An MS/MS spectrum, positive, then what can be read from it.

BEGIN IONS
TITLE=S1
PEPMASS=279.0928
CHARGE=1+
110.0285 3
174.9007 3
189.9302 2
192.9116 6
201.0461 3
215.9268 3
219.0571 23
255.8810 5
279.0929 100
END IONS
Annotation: Losses from the precursor: C6H6 to 201.0461. Tentative composition C18H16OP+. Elutes at 4.8 min.

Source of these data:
Organism or sample type: Mus musculus
Instrument: Q Exactive
Sex: female
Extract: methanol-water (1:1)
Method: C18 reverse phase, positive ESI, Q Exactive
Dataset: ABX 3D Mouse Plates 17-21
Tags: Antibiotics, mouse models
